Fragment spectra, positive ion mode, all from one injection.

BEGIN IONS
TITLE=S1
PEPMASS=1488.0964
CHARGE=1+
125.0002 29
184.0741 999 C5H15NO4P+
706.5391 21
END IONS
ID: Tentative composition C82H157N2O16P2+. RT 8.8 min. Collision energy 27.5.

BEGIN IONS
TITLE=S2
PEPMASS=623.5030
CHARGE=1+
57.0704 954 C4H9+
67.0546 825 C5H7+
69.0703 307 C5H9+
71.0858 980 C5H11+
79.0546 606 C6H7+
81.0702 826 C6H9+
83.0859 373 C6H11+
85.1017 509 C6H13+
91.0547 697 C7H7+
91.9501 488
93.0702 578 C7H9+
95.0860 999 C7H11+
97.1017 193 C7H13+
105.0704 395 C8H9+
107.0861 313 C8H11+
109.1017 501 C8H13+
117.0703 408 C9H9+
119.0861 467 C9H11+
123.1172 350 C9H15+
131.0859 458 C10H11+
145.1020 197 C11H13+
623.5016 361 precursor
END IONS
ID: Tentative composition C41H67O4+. RT 8.8 min. Collision energy 27.5.

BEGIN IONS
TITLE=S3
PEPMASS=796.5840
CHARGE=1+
86.0967 47 C5H12N+
184.0741 999 C5H15NO4P+
185.0775 24
END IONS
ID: Tentative composition C45H83NO8P+. RT 8.8 min. Collision energy 27.5.

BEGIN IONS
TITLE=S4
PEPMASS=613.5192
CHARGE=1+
57.0704 733 C4H9+
67.0546 359 C5H7+
69.0703 223 C5H9+
71.0859 564 C5H11+
79.0546 258 C6H7+
81.0703 633 C6H9+
83.0858 277 C6H11+
85.1016 365 C6H13+
91.0546 448 C7H7+
91.9506 315
93.0703 373 C7H9+
95.0859 740 C7H11+
97.1018 311 C7H13+
105.0706 256 C8H9+
107.0860 194 C8H11+
109.1017 311 C8H13+
119.0862 335 C9H11+
121.1020 220 C9H13+
123.1172 170 C9H15+
133.1017 266 C10H13+
203.1802 223 C15H23+
327.2907 999 C20H39O3+
END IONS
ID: Tentative composition C40H69O4+. RT 8.8 min. Collision energy 27.5.

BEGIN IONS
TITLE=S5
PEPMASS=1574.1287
115.9970 21
124.9999 53
132.2331 20
146.9818 53
184.0741 999
185.0773 80
213.5342 27
239.3644 26
324.9742 35
429.3203 34
621.4892 127
745.4774 62
804.5526 66
1033.5894 44
1192.7451 45 C59H113NNaO17P2+
1312.5872 43
1383.7278 47
END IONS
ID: A weak lead: PC 34:1;O, C42H82NO9P, [2M+Na]+. This ion alone may not settle the call. RT 8.9 min. Collision energy 27.5.

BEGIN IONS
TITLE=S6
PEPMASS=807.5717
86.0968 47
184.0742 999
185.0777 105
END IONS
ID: Likely the lipid PC 38:6 (C46H80NO8P, [M+H]+). The selected precursor is its M+1 isotope peak. RT 8.9 min. Collision energy 27.5.

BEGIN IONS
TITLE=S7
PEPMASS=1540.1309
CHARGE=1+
125.0003 32
184.0740 999 C5H15NO4P+
185.0775 60
END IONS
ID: Tentative composition C86H161N2O16P2+. RT 9.0 min. Collision energy 27.5.

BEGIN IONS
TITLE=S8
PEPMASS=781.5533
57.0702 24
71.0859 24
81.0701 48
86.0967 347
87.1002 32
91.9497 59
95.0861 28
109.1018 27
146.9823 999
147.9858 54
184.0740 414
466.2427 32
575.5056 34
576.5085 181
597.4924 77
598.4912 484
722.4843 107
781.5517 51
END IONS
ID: Lipid PC 34:2 (C42H80NO8P, [M+Na]+); chains and positions are not fixed. The selected precursor is its M+1 isotope peak. RT 9.0 min. Collision energy 27.5.

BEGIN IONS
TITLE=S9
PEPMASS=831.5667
72.0558 61
86.0967 382 C5H12N+
87.1002 51
91.9489 193
91.9551 77
95.0856 42 C7H11+
146.9824 896
147.9858 72
184.0741 462 C5H15NO4P+
219.0169 31
267.2595 37
286.9780 36
333.0430 38
400.3676 32
402.3575 32
445.1863 38
626.5220 87
647.5024 110
648.5071 999
772.4937 125 C44H71NO8P+ (C3H9N lost)
END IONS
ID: A weak lead: PE 40:7, C45H76NO8P, [M+CH3CN+H]+. This ion alone may not settle the call. RT 9.1 min. Collision energy 27.5.

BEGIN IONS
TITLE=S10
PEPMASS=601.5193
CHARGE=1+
55.0548 148 C4H7+
57.0705 471 C4H9+
67.0546 594 C5H7+
69.0702 457 C5H9+
71.0859 389 C5H11+
79.0546 212 C6H7+
81.0702 947 C6H9+
83.0859 419 C6H11+
85.1015 315 C6H13+
91.9485 268
91.9551 169
93.0704 425 C7H9+
95.0860 999 C7H11+
97.1017 308 C7H13+
107.0860 316 C8H11+
109.1017 527 C8H13+
111.1173 144 C8H15+
121.1018 429 C9H13+
123.1172 268 C9H15+
135.1175 236 C10H15+
313.2747 503 C19H37O3+
601.5206 330 precursor
END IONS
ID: Likely formula C39H70O5 ([M+H-H2O]+, ion C39H69O4+). RT 9.1 min. Collision energy 27.5.

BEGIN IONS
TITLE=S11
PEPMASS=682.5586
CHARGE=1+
91.9529 74
252.2697 130 C17H34N+
256.2654 26
264.2413 26
264.2697 999 C18H34N+
264.2988 27
282.2809 75 C18H36NO+
504.5202 29
END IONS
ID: Likely the lipid HexCer 34:1;O2 (C40H77NO8, [M+H-H2O]+). RT 9.1 min. Collision energy 27.5.

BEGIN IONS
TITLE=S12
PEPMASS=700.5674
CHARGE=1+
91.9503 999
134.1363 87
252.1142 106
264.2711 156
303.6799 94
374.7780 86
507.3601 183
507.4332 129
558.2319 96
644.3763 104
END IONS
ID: Tentative composition C40H78NO8+. A better scan would help confirm this. Some main peaks are unassigned, so the spectrum may be mixed. RT 9.1 min. Collision energy 27.5.

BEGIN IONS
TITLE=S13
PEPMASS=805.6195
86.0967 54 C5H12N+
91.9515 26
146.9823 24
184.0742 999
622.4909 20
END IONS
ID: Tentative composition C45H87N2NaO6P+. This spectrum alone may not be enough to confirm it. RT 9.1 min. Collision energy 27.5.

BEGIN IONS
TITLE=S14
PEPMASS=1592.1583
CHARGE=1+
125.0000 32
184.0741 999 C5H15NO4P+
185.0782 38
198.0901 21
END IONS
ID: Tentative composition C90H165N2O16P2+. RT 9.1 min. Collision energy 27.5.

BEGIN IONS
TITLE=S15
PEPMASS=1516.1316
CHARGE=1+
125.0004 33
184.0742 999 C5H15NO4P+
185.0777 56
758.5717 22
759.5784 23
END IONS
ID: Lipid PC 34:2 (C42H80NO8P, [2M+H]+); chains and positions are not fixed. This ion alone may not settle the call. RT 9.2 min. Collision energy 27.5.

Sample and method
MS platform: Thermo Q Exactive Orbitrap
Run type: pooled QC
Run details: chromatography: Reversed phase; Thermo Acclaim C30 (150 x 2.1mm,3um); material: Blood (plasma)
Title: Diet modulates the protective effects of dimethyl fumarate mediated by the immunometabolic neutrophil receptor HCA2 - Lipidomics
